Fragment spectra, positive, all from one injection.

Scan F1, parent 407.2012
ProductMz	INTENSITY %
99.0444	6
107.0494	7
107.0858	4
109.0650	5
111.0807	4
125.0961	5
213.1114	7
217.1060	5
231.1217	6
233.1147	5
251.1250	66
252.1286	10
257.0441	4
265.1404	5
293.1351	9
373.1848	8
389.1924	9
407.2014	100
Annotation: Mass differences fit H2O to 389.1924. Low-mass fragments fit 111.0807 C7H11O+, 109.0650 C7H9O+, 107.0858 C8H11+, 107.0494 C7H7O+, 99.0444 C5H7O2+. Candidate ion formulas, none certain: C17H31N2O9+ 0.62. Top candidate: [M+H]+ of C17H30N2O9. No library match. Retention 3.3 min.

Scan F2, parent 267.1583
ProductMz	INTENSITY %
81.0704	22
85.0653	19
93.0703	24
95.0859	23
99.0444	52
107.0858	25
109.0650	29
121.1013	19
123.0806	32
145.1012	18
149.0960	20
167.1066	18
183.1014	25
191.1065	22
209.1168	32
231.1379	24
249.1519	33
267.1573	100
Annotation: Mass differences fit 2 H2O to 231.1379. Low-mass fragments fit 109.0650 C7H9O+, 107.0858 C8H11+, 99.0444 C5H7O2+, 95.0859 C7H11+, 93.0703 C7H9+. No formula scored well. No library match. Retention 3.2 min.

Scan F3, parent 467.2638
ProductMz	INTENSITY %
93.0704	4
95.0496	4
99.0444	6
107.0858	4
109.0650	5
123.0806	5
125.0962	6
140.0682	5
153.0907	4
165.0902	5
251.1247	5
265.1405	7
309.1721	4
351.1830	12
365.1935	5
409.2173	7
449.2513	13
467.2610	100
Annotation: Ion formula probably C23H40NaO8+. This scan alone may not settle the call. (p = 0.69). Retention 3.3 min.

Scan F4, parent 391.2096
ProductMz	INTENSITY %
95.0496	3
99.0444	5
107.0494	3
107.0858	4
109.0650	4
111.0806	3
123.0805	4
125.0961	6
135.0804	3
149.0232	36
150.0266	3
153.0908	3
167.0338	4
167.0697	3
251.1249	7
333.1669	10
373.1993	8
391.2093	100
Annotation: Mass differences fit H2O to 373.1993. Ion formula probably C20H32NaO6+. This scan alone may not settle the call. (p = 0.79). Retention 3.3 min.

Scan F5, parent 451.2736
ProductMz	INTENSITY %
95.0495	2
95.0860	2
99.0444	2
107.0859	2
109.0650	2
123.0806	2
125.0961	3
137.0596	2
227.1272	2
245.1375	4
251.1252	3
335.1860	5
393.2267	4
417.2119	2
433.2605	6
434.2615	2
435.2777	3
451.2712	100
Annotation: Low-mass fragments fit 109.0650 C7H9O+, 107.0859 C8H11+, 99.0444 C5H7O2+, 95.0860 C7H11+, 95.0495 C6H7O+. No formula scored well. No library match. Retention 3.3 min.

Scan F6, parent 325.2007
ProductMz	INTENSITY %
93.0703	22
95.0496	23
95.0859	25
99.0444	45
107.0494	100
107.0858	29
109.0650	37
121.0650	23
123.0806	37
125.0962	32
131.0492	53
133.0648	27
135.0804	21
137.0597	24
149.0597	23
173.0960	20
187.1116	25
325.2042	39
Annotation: Likely formula C18H28O5 ([M+H]+, ion C18H29O5+). This scan alone may not settle the call. (p = 0.82). Retention 3.3 min.

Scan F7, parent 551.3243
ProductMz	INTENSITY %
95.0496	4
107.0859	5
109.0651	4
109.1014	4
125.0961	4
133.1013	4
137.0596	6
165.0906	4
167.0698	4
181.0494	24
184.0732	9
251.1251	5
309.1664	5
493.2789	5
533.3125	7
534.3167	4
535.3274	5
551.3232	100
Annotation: Low-mass fragments fit 109.1014 C8H13+, 109.0651 C7H9O+, 107.0859 C8H11+, 95.0496 C6H7O+. No formula scored well. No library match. Retention 3.3 min.

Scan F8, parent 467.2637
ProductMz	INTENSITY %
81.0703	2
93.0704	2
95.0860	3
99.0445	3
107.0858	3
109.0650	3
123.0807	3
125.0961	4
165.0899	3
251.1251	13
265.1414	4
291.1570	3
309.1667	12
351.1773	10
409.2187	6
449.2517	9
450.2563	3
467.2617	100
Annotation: Low-mass fragments fit 109.0650 C7H9O+, 107.0858 C8H11+, 99.0445 C5H7O2+, 95.0860 C7H11+, 93.0704 C7H9+. Candidate ion formulas, none certain: C23H40NaO8+ 0.24. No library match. Retention 3.2 min.

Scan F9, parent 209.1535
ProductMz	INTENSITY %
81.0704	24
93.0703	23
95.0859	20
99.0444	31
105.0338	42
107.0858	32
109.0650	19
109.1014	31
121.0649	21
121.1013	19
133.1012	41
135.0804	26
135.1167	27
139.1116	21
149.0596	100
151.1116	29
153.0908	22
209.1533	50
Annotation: Likely formula C13H20O2 ([M+H]+, ion C13H21O2+). (p = 0.83). Retention 3.3 min.
Possible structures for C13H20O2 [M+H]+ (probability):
- CC(=O)C=CC12OC1(C)CCCC2(C)C: 0.12
- CC1=CC(=O)CC(C)(C)C1C=CC(C)O: 0.06
- none of these: 0.82

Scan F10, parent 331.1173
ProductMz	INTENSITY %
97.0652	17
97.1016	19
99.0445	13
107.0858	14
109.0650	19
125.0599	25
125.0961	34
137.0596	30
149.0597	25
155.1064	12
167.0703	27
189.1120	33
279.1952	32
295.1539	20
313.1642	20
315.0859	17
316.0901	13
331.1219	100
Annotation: Low-mass fragments fit 125.0599 C7H9O2+, 109.0650 C7H9O+, 107.0858 C8H11+, 97.1016 C7H13+, 97.0652 C6H9O+. No formula scored well. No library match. Retention 3.3 min.

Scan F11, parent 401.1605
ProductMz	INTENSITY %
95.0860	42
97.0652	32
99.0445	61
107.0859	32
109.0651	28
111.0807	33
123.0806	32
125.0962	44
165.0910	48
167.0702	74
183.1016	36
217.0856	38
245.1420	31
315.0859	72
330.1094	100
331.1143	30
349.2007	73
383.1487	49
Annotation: Peaks explained: 315.0859 C17H15O6+, 167.0702 C9H11O3+, 99.0445 C5H7O2+. Ion formula probably C22H25O7+. (p = 0.57). Retention 3.4 min.

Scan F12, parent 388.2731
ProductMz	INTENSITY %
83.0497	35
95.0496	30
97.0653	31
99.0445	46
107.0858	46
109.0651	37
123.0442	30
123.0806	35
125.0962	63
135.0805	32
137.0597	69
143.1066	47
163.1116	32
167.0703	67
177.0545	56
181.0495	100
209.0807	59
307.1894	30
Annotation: Low-mass fragments fit 109.0651 C7H9O+, 107.0858 C8H11+, 99.0445 C5H7O2+, 97.0653 C6H9O+, 83.0497 C5H7O+. No formula scored well. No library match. Retention 3.4 min.

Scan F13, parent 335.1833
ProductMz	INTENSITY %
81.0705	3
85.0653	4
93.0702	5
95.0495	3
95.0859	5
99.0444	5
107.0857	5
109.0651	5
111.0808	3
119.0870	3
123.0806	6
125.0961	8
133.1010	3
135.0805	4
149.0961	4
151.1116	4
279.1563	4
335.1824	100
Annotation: Low-mass fragments fit 109.0651 C7H9O+, 107.0857 C8H11+, 99.0444 C5H7O2+, 95.0859 C7H11+, 93.0702 C7H9+. Candidate ion formulas, none certain: C19H27O5+ 0.21; C17H28NaO5+ 0.10. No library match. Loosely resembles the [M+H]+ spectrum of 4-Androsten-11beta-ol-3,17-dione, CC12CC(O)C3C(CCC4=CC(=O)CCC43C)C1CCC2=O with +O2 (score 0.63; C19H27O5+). Retention 3.4 min.

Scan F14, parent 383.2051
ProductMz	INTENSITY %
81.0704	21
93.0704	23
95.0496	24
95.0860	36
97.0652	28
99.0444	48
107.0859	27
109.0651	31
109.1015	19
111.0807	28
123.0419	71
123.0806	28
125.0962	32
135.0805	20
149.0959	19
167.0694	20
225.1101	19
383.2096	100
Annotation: Low-mass fragments fit 111.0807 C7H11O+, 109.0651 C7H9O+, 99.0444 C5H7O2+, 97.0652 C6H9O+, 95.0860 C7H11+. No formula scored well. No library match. Retention 3.3 min.

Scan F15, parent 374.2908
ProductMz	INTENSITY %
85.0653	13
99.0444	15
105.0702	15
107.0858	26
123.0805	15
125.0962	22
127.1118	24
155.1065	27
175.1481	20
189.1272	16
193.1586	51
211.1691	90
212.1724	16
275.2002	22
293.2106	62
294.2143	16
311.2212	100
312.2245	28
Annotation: Ion formula probably C20H40NO5+. The call may need more than this one scan. (p = 0.51). Retention 3.3 min.

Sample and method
Source given for the study: drinking fountain
MS platform: Q Exactive
Preparation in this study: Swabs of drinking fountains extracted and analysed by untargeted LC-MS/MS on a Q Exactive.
Setting: public drinking fountain
Material: drinking fountain swab
Title: Wide MS Course Human Habitat Group 5
